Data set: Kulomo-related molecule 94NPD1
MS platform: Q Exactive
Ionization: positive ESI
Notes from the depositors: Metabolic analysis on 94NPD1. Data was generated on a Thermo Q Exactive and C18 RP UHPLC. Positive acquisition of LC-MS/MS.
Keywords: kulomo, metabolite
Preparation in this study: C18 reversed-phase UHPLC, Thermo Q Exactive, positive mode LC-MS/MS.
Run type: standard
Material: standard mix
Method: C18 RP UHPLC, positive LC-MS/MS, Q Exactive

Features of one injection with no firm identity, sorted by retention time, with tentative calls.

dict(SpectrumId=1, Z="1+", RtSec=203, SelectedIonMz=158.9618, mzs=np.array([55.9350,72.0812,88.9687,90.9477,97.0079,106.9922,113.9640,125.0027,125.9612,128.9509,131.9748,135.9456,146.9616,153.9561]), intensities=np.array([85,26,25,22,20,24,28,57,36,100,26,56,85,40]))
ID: Likely inorganic or metal-containing ion. Estimated probability 0.80.

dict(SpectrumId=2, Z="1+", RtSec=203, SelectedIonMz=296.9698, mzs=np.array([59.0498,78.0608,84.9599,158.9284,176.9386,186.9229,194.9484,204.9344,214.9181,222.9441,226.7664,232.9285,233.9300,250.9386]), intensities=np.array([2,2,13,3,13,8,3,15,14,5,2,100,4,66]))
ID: Likely inorganic or metal-containing ion. Estimated probability 0.80.

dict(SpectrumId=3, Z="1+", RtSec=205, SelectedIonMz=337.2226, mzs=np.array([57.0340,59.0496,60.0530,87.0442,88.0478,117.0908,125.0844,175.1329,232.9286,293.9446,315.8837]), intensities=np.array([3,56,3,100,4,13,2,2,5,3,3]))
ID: Likely formula C16H32O7 ([M+H]+, ion C16H33O7+). Estimated probability 0.87.
Fragment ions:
- 59.0496 C3H7O+
- 87.0442 C4H7O2+
- 117.0908 C6H13O2+

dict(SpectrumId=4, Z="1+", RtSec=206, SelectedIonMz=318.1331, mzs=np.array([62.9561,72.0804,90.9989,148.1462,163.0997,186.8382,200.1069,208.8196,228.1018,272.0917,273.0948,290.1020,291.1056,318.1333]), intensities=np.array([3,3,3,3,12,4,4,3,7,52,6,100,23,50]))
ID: Likely formula C17H19NO5 ([M+H]+, ion C17H20NO5+). Estimated probability 0.88.
Fragment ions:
- 163.0997 C10H13NO+•
- 228.1018 C14H14NO2+ loss of C3H6O3
- 272.0917 C15H14NO4+ loss of C2H6O
- 290.1020 C15H16NO5+ loss of C2H4
- 318.1333 precursor

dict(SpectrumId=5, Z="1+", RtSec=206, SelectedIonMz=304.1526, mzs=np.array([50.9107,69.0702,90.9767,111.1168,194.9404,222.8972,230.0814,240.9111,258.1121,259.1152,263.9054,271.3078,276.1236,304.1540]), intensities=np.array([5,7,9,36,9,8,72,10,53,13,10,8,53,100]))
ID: Precursor loses C2H6O to 258.1121. Fragments with one fitting formula: 111.1168 C8H15+, 69.0702 C5H9+. Candidate ion formulas, none certain: C17H22NO4+ (score 0.27, explains 57%). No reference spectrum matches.

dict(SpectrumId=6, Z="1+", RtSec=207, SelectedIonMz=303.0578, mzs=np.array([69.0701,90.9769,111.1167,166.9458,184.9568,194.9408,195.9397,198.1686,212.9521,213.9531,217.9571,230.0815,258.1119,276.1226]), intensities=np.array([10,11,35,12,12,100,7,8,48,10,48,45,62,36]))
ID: Fragments with one fitting formula: 69.0701 C5H9+. No confident formula. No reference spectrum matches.

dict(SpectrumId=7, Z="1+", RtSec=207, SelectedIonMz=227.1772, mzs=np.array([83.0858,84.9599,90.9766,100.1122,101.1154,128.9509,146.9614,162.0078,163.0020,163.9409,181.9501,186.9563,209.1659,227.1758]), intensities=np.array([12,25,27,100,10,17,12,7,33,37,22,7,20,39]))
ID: Ion formula probably C12H23N2O2+. Some main peaks are unassigned, so the spectrum may be mixed.

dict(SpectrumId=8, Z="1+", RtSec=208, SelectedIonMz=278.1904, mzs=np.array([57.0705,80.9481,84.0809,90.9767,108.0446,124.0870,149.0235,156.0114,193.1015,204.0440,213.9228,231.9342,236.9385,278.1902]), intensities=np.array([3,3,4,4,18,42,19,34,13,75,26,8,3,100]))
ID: Ion formula C20H24N+; adduct and structure open. A better scan would help confirm this. Some main peaks are unassigned, so the spectrum may be mixed.

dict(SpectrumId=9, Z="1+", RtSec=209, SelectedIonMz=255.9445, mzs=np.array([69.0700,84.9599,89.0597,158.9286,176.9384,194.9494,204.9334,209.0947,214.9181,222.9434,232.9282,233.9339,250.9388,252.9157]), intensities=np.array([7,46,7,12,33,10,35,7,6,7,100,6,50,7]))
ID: Likely inorganic or metal-containing ion. Estimated probability 0.80.

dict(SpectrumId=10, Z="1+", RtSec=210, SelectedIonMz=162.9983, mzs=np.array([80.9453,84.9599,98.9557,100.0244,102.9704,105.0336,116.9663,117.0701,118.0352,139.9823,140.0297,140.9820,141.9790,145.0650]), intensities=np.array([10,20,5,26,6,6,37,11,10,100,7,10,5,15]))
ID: Likely inorganic or metal-containing ion. A better scan would help confirm this. Estimated probability 0.78.

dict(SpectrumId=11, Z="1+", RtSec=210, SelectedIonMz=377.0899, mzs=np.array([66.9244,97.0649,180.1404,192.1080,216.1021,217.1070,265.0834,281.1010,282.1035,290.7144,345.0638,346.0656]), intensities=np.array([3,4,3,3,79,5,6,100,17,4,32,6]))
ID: Likely formula C14H18N4O5S ([M+Na]+, ion C14H18N4NaO5S+). This ion alone may not settle the call. Estimated probability 0.90.
Fragment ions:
- 216.1021 C13H14NO2+
- 265.0834 C12H13N2O5+
- 281.1010 C13H14N4NaO2+ loss of CH4O3S
- 345.0638 C13H14N4NaO4S+ loss of CH4O

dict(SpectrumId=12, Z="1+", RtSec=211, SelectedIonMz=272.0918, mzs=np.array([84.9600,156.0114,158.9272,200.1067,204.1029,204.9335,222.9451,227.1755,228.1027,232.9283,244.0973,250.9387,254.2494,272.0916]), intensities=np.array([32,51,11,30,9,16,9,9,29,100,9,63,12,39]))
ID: Precursor loses CO2 to 228.1027. No confident formula. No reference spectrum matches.

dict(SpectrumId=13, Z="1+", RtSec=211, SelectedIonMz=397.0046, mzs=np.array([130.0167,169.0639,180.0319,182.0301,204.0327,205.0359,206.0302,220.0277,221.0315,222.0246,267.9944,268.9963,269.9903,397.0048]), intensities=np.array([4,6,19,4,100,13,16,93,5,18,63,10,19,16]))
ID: Likely formula C14H10Cl2N6O2S ([M+H]+, ion C14H11Cl2N6O2S+). Likely class: Benzene and substituted derivatives. Estimated probability 0.76.
Fragment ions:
- 180.0319 C8H7ClN3+
- 397.0048 precursor

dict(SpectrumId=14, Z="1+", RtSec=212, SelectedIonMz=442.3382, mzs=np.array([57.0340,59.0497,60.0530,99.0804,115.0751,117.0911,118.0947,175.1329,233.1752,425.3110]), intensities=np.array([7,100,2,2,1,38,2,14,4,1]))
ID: [M+NH4]+ of C21H44O8, probably PPG (7), CC(O)COC(C)COC(C)COC(C)COC(C)COC(C)COC(C)CO. Likely class: Organooxygen compounds. Estimated probability 0.86.
Fragment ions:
- 57.0340 C3H5O+
- 59.0497 C3H7O+
- 117.0911 C6H13O2+
- 175.1329 C9H19O3+
Ranked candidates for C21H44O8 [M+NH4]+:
- PPG (7), CC(O)COC(C)COC(C)COC(C)COC(C)COC(C)COC(C)CO, p=0.86
- CC(O)COCC(C)OCC(C)OCC(C)OCC(C)OCC(C)OCC(C)O, p=0.03
- other, p=0.11

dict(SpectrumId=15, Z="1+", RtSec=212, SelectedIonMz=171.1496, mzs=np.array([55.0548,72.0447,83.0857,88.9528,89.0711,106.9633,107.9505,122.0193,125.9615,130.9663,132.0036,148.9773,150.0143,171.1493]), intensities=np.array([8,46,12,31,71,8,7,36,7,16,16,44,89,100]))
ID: Ion formula C9H19N2O+; adduct and structure open. A better scan would help confirm this. Some main peaks are unassigned, so the spectrum may be mixed.

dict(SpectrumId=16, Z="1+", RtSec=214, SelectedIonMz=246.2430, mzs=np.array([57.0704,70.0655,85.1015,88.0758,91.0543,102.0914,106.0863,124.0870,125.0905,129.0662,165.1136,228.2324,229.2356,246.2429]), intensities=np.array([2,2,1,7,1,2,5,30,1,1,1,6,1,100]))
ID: Ion formula C14H32NO2+; adduct and structure open.

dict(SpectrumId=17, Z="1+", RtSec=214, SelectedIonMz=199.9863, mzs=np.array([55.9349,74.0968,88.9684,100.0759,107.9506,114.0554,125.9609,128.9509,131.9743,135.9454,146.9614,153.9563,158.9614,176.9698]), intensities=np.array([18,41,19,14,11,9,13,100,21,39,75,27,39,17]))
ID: Likely inorganic or metal-containing ion. Estimated probability 0.80.

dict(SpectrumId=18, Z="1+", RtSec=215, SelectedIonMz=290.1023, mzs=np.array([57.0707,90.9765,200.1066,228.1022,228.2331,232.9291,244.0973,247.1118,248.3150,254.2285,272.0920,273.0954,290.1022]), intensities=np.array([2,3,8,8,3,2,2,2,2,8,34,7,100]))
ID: Precursor loses H2O to 272.0920. Candidate ion formulas, none certain: C15H16NO5+ (score 0.92, explains 52%). The first would be C15H15NO5 as [M+H]+. Assuming C15H16NO5+: peaks explained: 272.0920 C15H14NO4+, 244.0973 C14H14NO3+, 228.1022 C14H14NO2+, 200.1066 C13H14NO+, 57.0707 C4H9+. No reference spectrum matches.

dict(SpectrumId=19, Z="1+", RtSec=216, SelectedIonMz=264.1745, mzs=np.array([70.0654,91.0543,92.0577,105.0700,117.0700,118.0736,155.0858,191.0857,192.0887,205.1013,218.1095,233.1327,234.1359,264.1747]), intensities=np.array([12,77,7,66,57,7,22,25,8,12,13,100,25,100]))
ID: [M+H]+ of C19H21N, probably Nortriptyline, CNCCC=C1c2ccccc2CCc2ccccc21. Likely class: Dibenzocycloheptenes. Estimated probability 0.74.
Fragment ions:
- 70.0654 C4H8N+
- 91.0543 C7H7+ benzyl/tropylium
- 105.0700 C8H9+
- 117.0700 C9H9+
- 155.0858 C12H11+
- 191.0857 C15H11+ loss of C4H11N
- 205.1013 C16H13+ from *C=C1c2ccccc2CCc2ccccc21
- 218.1095 C17H14+•
- 233.1327 C18H17+ loss of CH5N
- 264.1747 precursor
Ranked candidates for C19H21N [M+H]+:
- Nortriptyline, CNCCC=C1c2ccccc2CCc2ccccc21, p=0.74
- other, p=0.26

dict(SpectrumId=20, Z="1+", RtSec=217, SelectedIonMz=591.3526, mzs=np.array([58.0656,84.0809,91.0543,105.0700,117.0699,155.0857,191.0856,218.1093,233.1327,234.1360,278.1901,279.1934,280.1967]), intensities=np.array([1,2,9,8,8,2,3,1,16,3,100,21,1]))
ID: Fragments with one fitting formula: 117.0699 C9H9+, 105.0700 C8H9+, 91.0543 C7H7+. No confident formula. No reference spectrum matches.

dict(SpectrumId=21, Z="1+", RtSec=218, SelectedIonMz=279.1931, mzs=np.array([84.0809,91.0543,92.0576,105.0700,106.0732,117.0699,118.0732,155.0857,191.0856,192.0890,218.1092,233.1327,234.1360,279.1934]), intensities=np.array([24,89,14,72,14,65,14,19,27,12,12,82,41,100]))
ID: Ion formula probably C20H24N+. What was isolated is the M+1 isotope of that ion. Estimated probability 0.61.

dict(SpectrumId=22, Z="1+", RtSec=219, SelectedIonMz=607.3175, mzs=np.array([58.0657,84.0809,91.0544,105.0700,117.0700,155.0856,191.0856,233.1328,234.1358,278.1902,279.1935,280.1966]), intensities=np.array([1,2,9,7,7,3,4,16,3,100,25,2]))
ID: Fragments with one fitting formula: 117.0700 C9H9+, 105.0700 C8H9+, 91.0544 C7H7+. No confident formula. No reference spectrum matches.

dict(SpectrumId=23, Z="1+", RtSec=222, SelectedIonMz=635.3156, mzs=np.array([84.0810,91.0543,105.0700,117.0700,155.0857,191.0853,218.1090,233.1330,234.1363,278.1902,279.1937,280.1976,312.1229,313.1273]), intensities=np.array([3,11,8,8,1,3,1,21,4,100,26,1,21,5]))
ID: Fragments with one fitting formula: 117.0700 C9H9+, 105.0700 C8H9+, 91.0543 C7H7+. No confident formula. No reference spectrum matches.

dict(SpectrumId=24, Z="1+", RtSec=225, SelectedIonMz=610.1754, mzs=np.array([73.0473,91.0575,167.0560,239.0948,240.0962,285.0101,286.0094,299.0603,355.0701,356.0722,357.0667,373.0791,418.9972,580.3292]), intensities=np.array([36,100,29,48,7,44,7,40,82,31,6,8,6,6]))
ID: Likely siloxane background ion. Estimated probability 0.95.

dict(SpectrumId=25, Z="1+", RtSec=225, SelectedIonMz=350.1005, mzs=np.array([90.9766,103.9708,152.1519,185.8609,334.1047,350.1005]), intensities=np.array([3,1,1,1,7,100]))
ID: Ion formula probably C18H17NNaO5+.

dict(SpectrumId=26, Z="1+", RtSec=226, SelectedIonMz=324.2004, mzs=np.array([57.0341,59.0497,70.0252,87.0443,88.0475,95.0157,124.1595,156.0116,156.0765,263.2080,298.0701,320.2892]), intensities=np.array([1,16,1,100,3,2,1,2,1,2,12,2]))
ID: Fragments with one fitting formula: 87.0443 C4H7O2+, 59.0497 C3H7O+. Candidate ion formulas, none certain: C18H30NO2S+ (score 0.48, explains 62%); C14H30NO7+ (score 0.12, explains 56%). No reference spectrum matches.

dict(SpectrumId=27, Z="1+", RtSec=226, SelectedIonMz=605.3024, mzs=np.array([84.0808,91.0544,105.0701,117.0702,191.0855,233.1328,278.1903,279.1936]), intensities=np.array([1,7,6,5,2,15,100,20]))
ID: Fragments with one fitting formula: 105.0701 C8H9+, 91.0544 C7H7+. No confident formula. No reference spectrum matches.

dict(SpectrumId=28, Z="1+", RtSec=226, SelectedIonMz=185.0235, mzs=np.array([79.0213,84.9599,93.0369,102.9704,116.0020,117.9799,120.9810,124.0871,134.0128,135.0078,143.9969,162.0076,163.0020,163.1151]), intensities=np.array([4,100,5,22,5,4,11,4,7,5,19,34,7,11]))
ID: Likely calcium adduct ion: CaC5H9N2O3+. Estimated probability 0.93.

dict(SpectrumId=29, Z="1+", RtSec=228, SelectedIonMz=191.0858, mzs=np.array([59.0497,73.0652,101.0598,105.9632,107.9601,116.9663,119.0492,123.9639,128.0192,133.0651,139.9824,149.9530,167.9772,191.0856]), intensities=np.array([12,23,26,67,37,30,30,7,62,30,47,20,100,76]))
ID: Ion formula probably C15H11+. Possibly formed in the source. Some main peaks are unassigned, so the spectrum may be mixed.
